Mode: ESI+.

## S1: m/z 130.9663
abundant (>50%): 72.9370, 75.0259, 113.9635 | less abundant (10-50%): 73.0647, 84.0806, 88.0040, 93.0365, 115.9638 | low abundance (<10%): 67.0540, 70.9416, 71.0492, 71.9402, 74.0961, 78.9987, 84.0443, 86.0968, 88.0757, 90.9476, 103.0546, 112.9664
Probably not a sample metabolite as such: iron adduct ion, FeC2H5NO2+. Confidence 0.97. Eluted at 3.7 min.

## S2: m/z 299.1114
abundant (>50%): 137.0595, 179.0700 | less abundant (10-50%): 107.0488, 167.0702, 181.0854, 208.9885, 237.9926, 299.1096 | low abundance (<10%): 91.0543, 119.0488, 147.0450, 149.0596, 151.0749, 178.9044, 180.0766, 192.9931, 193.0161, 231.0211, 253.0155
Tentative composition C14H19O7+. Confidence 0.75. Eluted at 3.7 min.
Peaks:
91.0543 C7H7+
107.0488 C7H7O+ loss of C7H12O6
119.0488 C8H7O+ loss of C6H12O6
137.0595 C8H9O2+ loss of C6H10O5
149.0596 C9H9O2+ loss of C5H10O5
151.0749 C9H11O2+ loss of C5H8O5
167.0702 C9H11O3+ loss of C5H8O4
179.0700 C10H11O3+ loss of C4H8O4
181.0854 C10H13O3+ loss of C4H6O4
299.1096 precursor

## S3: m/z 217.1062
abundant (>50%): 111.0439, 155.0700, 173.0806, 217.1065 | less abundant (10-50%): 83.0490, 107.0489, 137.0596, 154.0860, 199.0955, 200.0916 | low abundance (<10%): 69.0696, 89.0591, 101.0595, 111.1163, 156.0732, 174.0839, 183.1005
Tentatively Lactone G (AA-DEG), O=C1CCCCC(=O)OCCOCCO1 (C10H16O5, [M+H]+). Confidence 0.60. Eluted at 3.7 min.
Possible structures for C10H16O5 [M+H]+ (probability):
Lactone G (AA-DEG), O=C1CCCCC(=O)OCCOCCO1 0.60
other 0.40
Peaks:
69.0696 C5H9+ loss of C5H8O5
83.0490 C5H7O+ loss of C5H10O4
89.0591 C4H9O2+ loss of C6H8O3
101.0595 C5H9O2+ loss of C5H8O3
107.0489 C7H7O+ loss of C3H10O4
111.0439 C6H7O2+ loss of C4H10O3
111.1163 C8H15+ loss of C2H2O5
137.0596 C8H9O2+ loss of C2H8O3
155.0700 C8H11O3+ loss of C2H6O2
173.0806 C8H13O4+ loss of C2H4O
199.0955 C10H15O4+ loss of H2O
217.1065 precursor

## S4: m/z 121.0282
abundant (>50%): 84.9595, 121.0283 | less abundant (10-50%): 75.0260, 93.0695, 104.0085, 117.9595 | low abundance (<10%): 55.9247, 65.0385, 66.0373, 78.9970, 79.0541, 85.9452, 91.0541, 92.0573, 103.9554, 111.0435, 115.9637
Tentative composition C7H5O2+. Some main peaks are unassigned, so the spectrum may be mixed. Eluted at 3.7 min.

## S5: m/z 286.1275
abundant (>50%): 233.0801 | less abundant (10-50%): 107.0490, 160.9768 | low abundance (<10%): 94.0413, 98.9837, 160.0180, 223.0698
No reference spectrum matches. Tentative formulas, best first: C13H20NO6+, score 0.27. By mass alone: 107.0490 C7H7O+. Eluted at 3.8 min.

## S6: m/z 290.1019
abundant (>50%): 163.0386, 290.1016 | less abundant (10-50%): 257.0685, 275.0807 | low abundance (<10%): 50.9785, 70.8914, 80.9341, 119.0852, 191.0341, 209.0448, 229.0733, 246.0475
Likely formula C15H15NO5 ([M+H]+, ion C15H16NO5+). Confidence 0.83. Eluted at 3.8 min.
Possible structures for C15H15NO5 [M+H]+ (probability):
Acronycidine, COc1cc(OC)c2c(OC)c3ccoc3nc2c1OC 0.13
4,6,7,8-tetramethoxyfuro[2,3-b]quinoline, COc1cc2c(OC)c3ccoc3nc2c(OC)c1OC 0.03
other 0.84
Peaks:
119.0852 C9H11+ loss of C6H5NO5
163.0386 C9H7O3+ loss of C6H9NO2
191.0341 C10H7O4+ loss of C5H9NO
209.0448 C10H9O5+ loss of C5H7N
229.0733 C13H11NO3+•
257.0685 C14H11NO4+•
290.1016 precursor

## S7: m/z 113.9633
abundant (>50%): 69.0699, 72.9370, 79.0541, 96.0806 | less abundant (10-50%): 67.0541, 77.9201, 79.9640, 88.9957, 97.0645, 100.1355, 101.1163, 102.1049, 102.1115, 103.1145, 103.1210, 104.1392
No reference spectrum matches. No formula scored well. Eluted at 3.8 min.

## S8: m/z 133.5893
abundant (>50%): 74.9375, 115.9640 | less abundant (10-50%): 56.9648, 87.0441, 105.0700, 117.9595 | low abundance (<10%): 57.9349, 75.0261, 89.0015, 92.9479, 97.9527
Reads as inorganic or metal-containing ion. Confidence 0.80. Eluted at 3.8 min.

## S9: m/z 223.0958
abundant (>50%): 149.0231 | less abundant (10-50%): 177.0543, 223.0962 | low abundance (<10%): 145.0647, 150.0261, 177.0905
Likely Diethyl phthalate, CCOC(=O)c1ccccc1C(=O)OCC or a close isomer (C12H14O4, [M+H]+). Class: Benzene and substituted derivatives. Confidence 0.79. Eluted at 3.9 min.
Possible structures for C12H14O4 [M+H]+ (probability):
Diethyl phthalate, CCOC(=O)c1ccccc1C(=O)OCC 0.46
other 0.54
Peaks:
149.0231 C8H5O3+ loss of C4H10O
177.0543 C10H9O3+ loss of C2H6O
177.0905 C11H13O2+ loss of CH2O2
223.0962 precursor

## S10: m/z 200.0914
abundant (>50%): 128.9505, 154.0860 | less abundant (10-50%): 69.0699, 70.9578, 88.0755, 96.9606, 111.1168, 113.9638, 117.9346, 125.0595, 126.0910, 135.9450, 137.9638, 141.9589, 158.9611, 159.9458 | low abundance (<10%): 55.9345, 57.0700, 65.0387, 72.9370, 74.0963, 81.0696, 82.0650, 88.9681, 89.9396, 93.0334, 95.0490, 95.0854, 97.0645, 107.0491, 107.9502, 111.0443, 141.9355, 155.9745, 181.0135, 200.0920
Tentative composition C9H14NO4+. Eluted at 3.9 min.

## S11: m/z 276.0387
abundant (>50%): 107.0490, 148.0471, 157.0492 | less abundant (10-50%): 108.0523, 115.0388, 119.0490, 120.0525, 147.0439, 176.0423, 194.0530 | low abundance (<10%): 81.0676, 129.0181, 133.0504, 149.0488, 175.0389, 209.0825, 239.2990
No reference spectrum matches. No formula scored well. By mass alone: 115.0388 C5H7O3+. Eluted at 3.9 min.

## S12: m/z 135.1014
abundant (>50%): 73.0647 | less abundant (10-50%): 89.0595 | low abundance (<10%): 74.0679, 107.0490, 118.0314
Likely 2-(2-Ethoxyethoxy)ethanol, CCOCCOCCO (C6H14O3, [M+H]+). Class: Organooxygen compounds. Confidence 0.80. Eluted at 3.9 min.
Possible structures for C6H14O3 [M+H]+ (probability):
2-(2-Ethoxyethoxy)ethanol, CCOCCOCCO 0.80
other 0.20
Peaks:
73.0647 C4H9O+ (*CCOCC)
89.0595 C4H9O2+ loss of C2H6O

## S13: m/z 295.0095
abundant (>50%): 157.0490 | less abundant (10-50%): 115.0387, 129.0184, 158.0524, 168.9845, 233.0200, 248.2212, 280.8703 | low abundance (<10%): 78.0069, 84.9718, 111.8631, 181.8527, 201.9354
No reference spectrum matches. No formula scored well. Eluted at 3.9 min.

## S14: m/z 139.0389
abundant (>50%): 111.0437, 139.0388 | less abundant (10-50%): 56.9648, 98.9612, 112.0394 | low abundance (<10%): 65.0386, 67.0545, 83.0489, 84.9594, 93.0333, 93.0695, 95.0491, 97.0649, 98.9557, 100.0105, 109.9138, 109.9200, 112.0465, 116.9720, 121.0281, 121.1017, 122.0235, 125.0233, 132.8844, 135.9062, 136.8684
Tentatively 3,4-Dihydroxybenzaldehyde, O=Cc1ccc(O)c(O)c1 (C7H6O3, [M+H]+). Confidence 0.57. Eluted at 4.0 min.
Possible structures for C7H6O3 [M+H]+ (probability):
3,4-Dihydroxybenzaldehyde, O=Cc1ccc(O)c(O)c1 0.57
2,3-Dihydroxybenzaldehyde, O=Cc1cccc(O)c1O 0.06
2,5-Dihydroxybenzaldehyde, O=Cc1cc(O)ccc1O 0.04
other 0.33
Peaks:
65.0386 C5H5+ loss of C2H2O3
83.0489 C5H7O+ loss of C2O2
93.0333 C6H5O+ loss of CH2O2
95.0491 C6H7O+ loss of CO2
111.0437 C6H7O2+ loss of CO
121.0281 C7H5O2+ loss of H2O
125.0233 C6H5O3+ loss of CH2
139.0388 precursor

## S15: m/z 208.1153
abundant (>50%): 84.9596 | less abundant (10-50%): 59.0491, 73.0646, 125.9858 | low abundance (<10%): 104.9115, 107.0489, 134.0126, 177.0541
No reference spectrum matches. No formula scored well. Eluted at 4.0 min.

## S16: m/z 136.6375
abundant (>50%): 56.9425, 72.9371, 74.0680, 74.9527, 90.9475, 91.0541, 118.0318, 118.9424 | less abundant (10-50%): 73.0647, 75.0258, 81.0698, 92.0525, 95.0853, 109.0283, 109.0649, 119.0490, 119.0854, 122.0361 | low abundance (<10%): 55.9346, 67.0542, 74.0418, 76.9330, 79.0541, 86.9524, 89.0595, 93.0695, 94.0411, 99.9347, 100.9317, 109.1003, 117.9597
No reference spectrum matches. No formula scored well. Eluted at 4.0 min.

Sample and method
Organisms in the study include: Aspergillaceae sp., Meruliaceae sp.
MS platform: Q Exactive Plus
Preparation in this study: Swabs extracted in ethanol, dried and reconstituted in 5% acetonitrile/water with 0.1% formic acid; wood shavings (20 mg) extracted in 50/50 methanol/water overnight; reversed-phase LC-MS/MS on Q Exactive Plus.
Extract: 50/50 methanol/water
Material: unwetted wood shavings
Project: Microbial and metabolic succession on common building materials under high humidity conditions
Tags: metabolomics, built environment, wood
Repository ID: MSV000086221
